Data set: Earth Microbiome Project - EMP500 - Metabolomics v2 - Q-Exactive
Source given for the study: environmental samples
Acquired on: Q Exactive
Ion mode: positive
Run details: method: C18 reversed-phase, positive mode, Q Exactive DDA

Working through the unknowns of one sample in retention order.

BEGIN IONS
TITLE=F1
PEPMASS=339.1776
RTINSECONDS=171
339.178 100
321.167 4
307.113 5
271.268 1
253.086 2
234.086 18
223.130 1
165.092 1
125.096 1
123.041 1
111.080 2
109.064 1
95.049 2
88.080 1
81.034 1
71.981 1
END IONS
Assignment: Ion C16H28NaO6+, likely [M+Na]+ of C16H28O6; structure open.
Annotated peaks: 339.178 C16H28NaO6+ (precursor); 321.167 C16H26NaO5+ (loss of H2O); 223.130 C11H20NaO3+; 165.092 C10H13O2+; 125.096 C8H13O+; 123.041 C5H8NaO2+; 111.080 C7H11O+; 109.064 C7H9O+; 95.049 C6H7O+; 81.034 C5H5O+
Candidates for C16H28O6 [M+Na]+, with the chance of each: 13% CCCC(O)CC1CC(O)C=CC(O)C(O)C(C)(C)C(=O)O1; 87% other

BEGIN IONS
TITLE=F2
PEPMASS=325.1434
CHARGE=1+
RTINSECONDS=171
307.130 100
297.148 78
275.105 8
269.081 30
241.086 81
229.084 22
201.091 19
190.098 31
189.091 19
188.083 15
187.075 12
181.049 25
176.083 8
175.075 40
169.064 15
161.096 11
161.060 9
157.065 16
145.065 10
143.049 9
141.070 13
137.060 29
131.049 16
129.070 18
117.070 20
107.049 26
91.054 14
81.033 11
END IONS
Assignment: Ion C20H21O4+, likely [M+H]+ of C20H20O4; structure open.
Annotated peaks: 297.148 C19H21O3+ (loss of CO); 269.081 C16H13O4+ (loss of C4H8); 241.086 C15H13O3+ (loss of C5H8O); 201.091 C13H13O2+; 190.098 C12H14O2+•; 189.091 C12H13O2+; 188.083 C12H12O2+•; 187.075 C12H11O2+; 181.049 C9H9O4+; 175.075 C11H11O2+; 169.064 C12H9O+; 161.096 C11H13O+; 161.060 C10H9O2+; 157.065 C11H9O+; 145.065 C10H9O+; 143.049 C10H7O+; 141.070 C11H9+; 137.060 C8H9O2+; 131.049 C9H7O+; 129.070 C10H9+; 117.070 C9H9+; 107.049 C7H7O+; 91.054 C7H7+; 81.033 C5H5O+

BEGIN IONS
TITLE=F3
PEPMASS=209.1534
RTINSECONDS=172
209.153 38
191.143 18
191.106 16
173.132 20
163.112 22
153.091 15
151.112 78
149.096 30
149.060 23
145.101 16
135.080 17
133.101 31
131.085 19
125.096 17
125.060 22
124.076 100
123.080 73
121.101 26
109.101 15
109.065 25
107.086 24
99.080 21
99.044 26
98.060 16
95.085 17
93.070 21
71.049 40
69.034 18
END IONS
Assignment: Ion C13H21O2+, likely [M+H]+ of C13H20O2; structure open.
Annotated peaks: 209.153 C13H21O2+ (precursor); 191.143 C13H19O+ (loss of H2O); 173.132 C13H17+ (loss of 2 H2O); 163.112 C11H15O+ (loss of C2H6O); 153.091 C9H13O2+ (loss of C4H8); 151.112 C10H15O+ (loss of C3H6O); 149.096 C10H13O+ (loss of C3H8O); 145.101 C11H13+ (loss of C2H8O2); 135.080 C9H11O+ (loss of C4H10O); 133.101 C10H13+ (loss of C3H8O2); 131.085 C10H11+ (loss of C3H10O2); 125.096 C8H13O+ (loss of C5H8O); 125.060 C7H9O2+ (loss of C6H12); 123.080 C8H11O+ (loss of C5H10O); 109.101 C8H13+; 109.065 C7H9O+; 107.086 C8H11+; 99.080 C6H11O+; 99.044 C5H7O2+; 95.085 C7H11+; 93.070 C7H9+; 71.049 C4H7O+; 69.034 C4H5O+
Candidates for C13H20O2 [M+H]+, with the chance of each: 34% CC(=O)C=CC12OC1(C)CCCC2(C)C; 66% other

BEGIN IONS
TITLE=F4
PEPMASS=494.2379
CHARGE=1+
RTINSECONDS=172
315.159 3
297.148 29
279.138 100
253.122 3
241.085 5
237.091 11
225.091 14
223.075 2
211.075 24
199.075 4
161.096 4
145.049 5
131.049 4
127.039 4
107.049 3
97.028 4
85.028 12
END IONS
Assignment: Ion C25H36NO9+, likely [M+NH4]+ of C25H32O9; structure open. Some main peaks are unassigned, so the spectrum may be mixed.

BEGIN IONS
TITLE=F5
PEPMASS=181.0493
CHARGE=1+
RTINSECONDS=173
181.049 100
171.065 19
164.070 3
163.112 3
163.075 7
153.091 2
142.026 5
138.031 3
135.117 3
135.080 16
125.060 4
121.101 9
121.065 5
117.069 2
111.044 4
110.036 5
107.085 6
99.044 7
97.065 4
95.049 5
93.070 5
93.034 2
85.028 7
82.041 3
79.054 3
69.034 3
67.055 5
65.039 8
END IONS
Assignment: Tentatively Syringic acid, COc1cc(C(=O)O)cc(OC)c1O (C9H10O5, [M+H-H2O]+).
Annotated peaks: 181.049 C9H9O4+ (precursor); 142.026 C6H6O4+•; 138.031 C7H6O3+•; 125.060 C7H9O2+ (loss of C2O2); 111.044 C6H7O2+ (loss of C3H2O2); 110.036 C6H6O2+•; 99.044 C5H7O2+ (loss of C4H2O2); 97.065 C6H9O+ (loss of C3O3); 95.049 C6H7O+ (loss of C3H2O3); 93.070 C7H9+ (loss of C2O4); 93.034 C6H5O+ (loss of C3H4O3); 85.028 C4H5O2+ (loss of C5H4O2); 79.054 C6H7+; 69.034 C4H5O+; 67.055 C5H7+; 65.039 C5H5+
Candidates for C9H10O5 [M+H-H2O]+, with the chance of each: 56% Syringic acid, COc1cc(C(=O)O)cc(OC)c1O; 5% 3-Hydroxy-4,5-dimethoxybenzoic acid, COc1cc(C(=O)O)cc(O)c1OC; 39% other

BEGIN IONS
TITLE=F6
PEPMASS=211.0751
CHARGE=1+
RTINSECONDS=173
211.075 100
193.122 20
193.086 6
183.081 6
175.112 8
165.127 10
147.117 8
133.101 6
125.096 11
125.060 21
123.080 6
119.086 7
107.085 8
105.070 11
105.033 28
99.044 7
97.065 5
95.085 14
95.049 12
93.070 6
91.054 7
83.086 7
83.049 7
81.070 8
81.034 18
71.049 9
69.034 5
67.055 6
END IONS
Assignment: Ion C14H11O2+, likely [M+H]+ of C14H10O2; structure open.

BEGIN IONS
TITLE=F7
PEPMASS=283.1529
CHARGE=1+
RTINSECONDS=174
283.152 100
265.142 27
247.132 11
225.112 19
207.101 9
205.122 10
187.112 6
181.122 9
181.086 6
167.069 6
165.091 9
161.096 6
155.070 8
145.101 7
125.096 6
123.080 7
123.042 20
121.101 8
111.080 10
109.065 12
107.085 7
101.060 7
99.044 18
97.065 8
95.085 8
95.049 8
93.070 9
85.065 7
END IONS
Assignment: Losses from the precursor: H2O to 265.142, 2 H2O to 247.132. By mass alone: 165.091 C10H13O2+, 155.070 C8H11O3+, 145.101 C11H13+, 125.096 C8H13O+, 123.080 C8H11O+, 111.080 C7H11O+, 109.065 C7H9O+, 107.085 C8H11+, 101.060 C5H9O2+, 99.044 C5H7O2+, 97.065 C6H9O+, 95.085 C7H11+, 95.049 C6H7O+, 93.070 C7H9+, 85.065 C5H9O+.

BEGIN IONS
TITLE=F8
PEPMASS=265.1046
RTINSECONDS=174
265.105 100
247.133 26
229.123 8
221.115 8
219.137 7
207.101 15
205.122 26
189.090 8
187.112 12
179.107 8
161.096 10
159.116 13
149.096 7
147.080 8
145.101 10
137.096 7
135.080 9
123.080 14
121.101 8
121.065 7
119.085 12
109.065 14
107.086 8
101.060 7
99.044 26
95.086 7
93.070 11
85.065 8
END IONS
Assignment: Ion C12H18NaO5+, likely [M+Na]+ of C12H18O5; structure open.
Annotated peaks: 265.105 C12H18NaO5+ (precursor); 221.115 C11H18NaO3+ (loss of CO2); 207.101 C12H15O3+ (loss of H3NaO2); 189.090 C12H13O2+ (loss of H5NaO3); 179.107 C11H15O2+ (loss of CH3NaO3); 161.096 C11H13O+; 149.096 C10H13O+; 147.080 C10H11O+; 145.101 C11H13+; 137.096 C9H13O+; 135.080 C9H11O+; 123.080 C8H11O+; 121.065 C8H9O+; 119.085 C9H11+; 109.065 C7H9O+; 107.086 C8H11+; 101.060 C5H9O2+; 99.044 C5H7O2+; 95.086 C7H11+; 93.070 C7H9+; 85.065 C5H9O+

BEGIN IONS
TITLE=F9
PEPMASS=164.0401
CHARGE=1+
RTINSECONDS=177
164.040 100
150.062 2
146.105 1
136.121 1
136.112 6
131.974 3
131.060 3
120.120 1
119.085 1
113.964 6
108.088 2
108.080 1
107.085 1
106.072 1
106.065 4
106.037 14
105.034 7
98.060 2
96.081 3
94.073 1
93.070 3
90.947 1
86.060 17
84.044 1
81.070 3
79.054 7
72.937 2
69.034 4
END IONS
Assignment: By mass alone: 131.060 C8H7N2+.

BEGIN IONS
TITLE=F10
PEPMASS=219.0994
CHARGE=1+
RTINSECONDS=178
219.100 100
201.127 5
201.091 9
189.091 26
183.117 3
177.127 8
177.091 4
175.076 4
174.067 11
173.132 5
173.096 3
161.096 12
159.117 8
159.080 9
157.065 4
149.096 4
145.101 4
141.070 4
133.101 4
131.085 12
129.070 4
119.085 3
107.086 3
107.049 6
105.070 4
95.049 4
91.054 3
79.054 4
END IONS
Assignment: Tentative composition C11H16NaO3+. This scan alone may not settle the call.

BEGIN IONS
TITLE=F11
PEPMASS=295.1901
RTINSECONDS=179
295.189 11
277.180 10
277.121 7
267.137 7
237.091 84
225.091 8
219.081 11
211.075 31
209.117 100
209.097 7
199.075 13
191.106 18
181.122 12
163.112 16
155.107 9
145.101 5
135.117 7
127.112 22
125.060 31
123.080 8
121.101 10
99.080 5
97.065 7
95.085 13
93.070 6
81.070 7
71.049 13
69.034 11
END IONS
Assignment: Ion C17H27O4+, likely [M+H]+ of C17H26O4; structure open.
Annotated peaks: 295.189 C17H27O4+ (precursor); 277.180 C17H25O3+ (loss of H2O); 209.117 C12H17O3+ (loss of C5H10O); 191.106 C12H15O2+; 181.122 C11H17O2+; 163.112 C11H15O+; 155.107 C9H15O2+; 145.101 C11H13+; 135.117 C10H15+; 127.112 C8H15O+; 125.060 C7H9O2+; 123.080 C8H11O+; 99.080 C6H11O+; 97.065 C6H9O+; 95.085 C7H11+; 93.070 C7H9+; 81.070 C6H9+; 71.049 C4H7O+; 69.034 C4H5O+

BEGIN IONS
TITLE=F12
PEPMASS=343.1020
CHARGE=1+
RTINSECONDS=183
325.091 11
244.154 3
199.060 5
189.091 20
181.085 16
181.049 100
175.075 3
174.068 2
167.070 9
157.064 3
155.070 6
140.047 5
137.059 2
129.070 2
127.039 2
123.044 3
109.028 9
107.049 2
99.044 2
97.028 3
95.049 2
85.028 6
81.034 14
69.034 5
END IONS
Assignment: Tentatively COc1cc(C(=O)OCC2OC(O)C(O)C(O)C2O)cc(OC)c1O or a related isomer (C15H20O10, [M+H-H2O]+).
Annotated peaks: 325.091 C15H17O8+ (loss of H2O); 199.060 C9H11O5+; 189.091 C12H13O2+; 181.085 C10H13O3+; 181.049 C9H9O4+; 167.070 C9H11O3+; 155.070 C8H11O3+; 109.028 C6H5O2+; 85.028 C4H5O2+; 81.034 C5H5O+; 69.034 C4H5O+
Candidates for C15H20O10 [M+H-H2O]+, with the chance of each: 32% COc1cc(C(=O)OCC2OC(O)C(O)C(O)C2O)cc(OC)c1O; 68% other

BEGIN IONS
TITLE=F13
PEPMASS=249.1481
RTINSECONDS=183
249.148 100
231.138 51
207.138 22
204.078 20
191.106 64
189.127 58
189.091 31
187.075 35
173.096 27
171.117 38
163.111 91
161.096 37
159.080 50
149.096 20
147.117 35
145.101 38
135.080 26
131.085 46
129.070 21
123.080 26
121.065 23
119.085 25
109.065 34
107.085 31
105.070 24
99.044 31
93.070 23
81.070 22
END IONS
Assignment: Composition C15H21O3+; not identified further. This scan alone may not settle the call.
Annotated peaks: 249.148 C15H21O3+ (precursor); 231.138 C15H19O2+ (loss of H2O); 207.138 C13H19O2+ (loss of C2H2O); 191.106 C12H15O2+ (loss of C3H6O); 189.127 C13H17O+ (loss of C2H4O2); 189.091 C12H13O2+ (loss of C3H8O); 187.075 C12H11O2+ (loss of C3H10O); 173.096 C12H13O+ (loss of C3H8O2); 171.117 C13H15+ (loss of C2H6O3); 163.111 C11H15O+ (loss of C4H6O2); 161.096 C11H13O+ (loss of C4H8O2); 159.080 C11H11O+ (loss of C4H10O2); 149.096 C10H13O+; 147.117 C11H15+; 145.101 C11H13+; 135.080 C9H11O+; 131.085 C10H11+; 129.070 C10H9+; 123.080 C8H11O+; 121.065 C8H9O+; 119.085 C9H11+; 109.065 C7H9O+; 107.085 C8H11+; 105.070 C8H9+; 99.044 C5H7O2+; 93.070 C7H9+; 81.070 C6H9+

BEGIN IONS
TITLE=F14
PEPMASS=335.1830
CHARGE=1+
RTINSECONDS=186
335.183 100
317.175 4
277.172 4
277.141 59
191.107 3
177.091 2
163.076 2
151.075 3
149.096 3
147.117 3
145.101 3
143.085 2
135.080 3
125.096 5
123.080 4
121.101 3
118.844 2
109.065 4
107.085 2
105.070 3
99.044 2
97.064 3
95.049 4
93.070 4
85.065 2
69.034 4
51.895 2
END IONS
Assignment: Tentative composition C17H28NaO5+.
Annotated peaks: 335.183 C17H28NaO5+ (precursor); 277.141 C14H22NaO4+ (loss of C3H6O); 191.107 C12H15O2+; 177.091 C11H13O2+; 151.075 C9H11O2+; 149.096 C10H13O+; 147.117 C11H15+; 145.101 C11H13+; 135.080 C9H11O+; 125.096 C8H13O+; 123.080 C8H11O+; 109.065 C7H9O+; 105.070 C8H9+; 99.044 C5H7O2+; 97.064 C6H9O+; 95.049 C6H7O+; 93.070 C7H9+; 85.065 C5H9O+; 69.034 C4H5O+

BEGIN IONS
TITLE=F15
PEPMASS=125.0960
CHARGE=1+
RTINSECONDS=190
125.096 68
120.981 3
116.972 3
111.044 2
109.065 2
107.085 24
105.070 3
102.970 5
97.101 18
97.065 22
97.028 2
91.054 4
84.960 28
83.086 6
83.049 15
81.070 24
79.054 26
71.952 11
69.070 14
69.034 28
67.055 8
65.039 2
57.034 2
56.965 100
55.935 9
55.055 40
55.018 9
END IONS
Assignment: Composition C8H13O+; not identified further. This scan alone may not settle the call.
Annotated peaks: 125.096 C8H13O+ (precursor); 107.085 C8H11+ (loss of H2O); 97.101 C7H13+ (loss of CO); 97.065 C6H9O+ (loss of C2H4); 83.086 C6H11+ (loss of C2H2O); 83.049 C5H7O+ (loss of C3H6); 81.070 C6H9+ (loss of C2H4O); 79.054 C6H7+ (loss of C2H6O); 69.070 C5H9+ (loss of C3H4O); 69.034 C4H5O+ (loss of C4H8); 67.055 C5H7+ (loss of C3H6O); 55.055 C4H7+ (loss of C4H6O); 55.018 C3H3O+ (loss of C5H10)

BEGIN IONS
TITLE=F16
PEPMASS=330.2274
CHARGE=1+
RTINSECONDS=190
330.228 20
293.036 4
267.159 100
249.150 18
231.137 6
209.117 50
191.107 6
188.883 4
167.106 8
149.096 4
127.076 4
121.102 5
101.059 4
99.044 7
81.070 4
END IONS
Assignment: [M+NH4]+ of C17H28O5, probably Arteether, CCOC1OC2OC3(C)CCC4C(C)CCC(C1C)C24OO3. Class: Prenol lipids.
Annotated peaks: 330.228 C17H32NO5+ (precursor); 267.159 C15H23O4+ (*C1OC2OC3(C)CCC4C(C)CCC(C1C)C24OO3); 231.137 C15H19O2+ (loss of C2H13NO3); 167.106 C10H15O2+; 149.096 C10H13O+; 127.076 C7H11O2+; 101.059 C5H9O2+; 99.044 C5H7O2+
Candidates for C17H28O5 [M+NH4]+, with the chance of each: 87% Arteether, CCOC1OC2OC3(C)CCC4C(C)CCC(C1C)C24OO3; 13% other

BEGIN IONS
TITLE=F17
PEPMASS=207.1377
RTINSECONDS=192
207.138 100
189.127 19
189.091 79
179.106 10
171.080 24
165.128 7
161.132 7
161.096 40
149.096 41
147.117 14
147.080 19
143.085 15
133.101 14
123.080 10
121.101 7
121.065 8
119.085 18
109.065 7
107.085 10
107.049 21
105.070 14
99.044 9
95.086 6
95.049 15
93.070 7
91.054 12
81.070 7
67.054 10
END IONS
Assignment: Composition C13H19O2+; not identified further.
Annotated peaks: 207.138 C13H19O2+ (precursor); 189.127 C13H17O+ (loss of H2O); 179.106 C11H15O2+ (loss of C2H4); 165.128 C11H17O+ (loss of C2H2O); 161.132 C12H17+ (loss of CH2O2); 161.096 C11H13O+ (loss of C2H6O); 149.096 C10H13O+ (loss of C3H6O); 147.117 C11H15+ (loss of C2H4O2); 147.080 C10H11O+ (loss of C3H8O); 143.085 C11H11+ (loss of C2H8O2); 133.101 C10H13+ (loss of C3H6O2); 123.080 C8H11O+ (loss of C5H8O); 121.065 C8H9O+ (loss of C5H10O); 119.085 C9H11+ (loss of C4H8O2); 109.065 C7H9O+ (loss of C6H10O); 107.085 C8H11+; 107.049 C7H7O+; 105.070 C8H9+; 99.044 C5H7O2+; 95.086 C7H11+; 95.049 C6H7O+; 93.070 C7H9+; 91.054 C7H7+; 81.070 C6H9+; 67.054 C5H7+

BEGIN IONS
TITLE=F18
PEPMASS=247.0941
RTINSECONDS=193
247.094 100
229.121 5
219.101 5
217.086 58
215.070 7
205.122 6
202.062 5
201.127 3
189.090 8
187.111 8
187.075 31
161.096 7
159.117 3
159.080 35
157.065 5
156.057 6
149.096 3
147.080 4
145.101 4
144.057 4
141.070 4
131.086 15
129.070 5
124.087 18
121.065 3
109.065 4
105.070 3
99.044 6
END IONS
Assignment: Ion C12H16NaO4+, likely [M+Na]+ of C12H16O4; structure open. This ion alone may not settle the call.
Annotated peaks: 247.094 C12H16NaO4+ (precursor); 189.090 C12H13O2+ (loss of H3NaO2); 187.075 C12H11O2+ (loss of H5NaO2); 161.096 C11H13O+ (loss of CH3NaO3); 159.080 C11H11O+ (loss of CH5NaO3); 157.065 C11H9O+ (loss of CH7NaO3); 156.057 C11H8O+•; 149.096 C10H13O+ (loss of C2H3NaO3); 147.080 C10H11O+; 145.101 C11H13+; 141.070 C11H9+; 131.086 C10H11+; 129.070 C10H9+; 121.065 C8H9O+; 109.065 C7H9O+; 105.070 C8H9+; 99.044 C5H7O2+

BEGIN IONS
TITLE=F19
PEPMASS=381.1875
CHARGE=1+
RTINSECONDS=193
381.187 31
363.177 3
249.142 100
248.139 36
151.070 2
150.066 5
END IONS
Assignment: Tentative composition C18H30NaO7+. This scan alone may not settle the call. Some main peaks are unassigned, so the spectrum may be mixed.
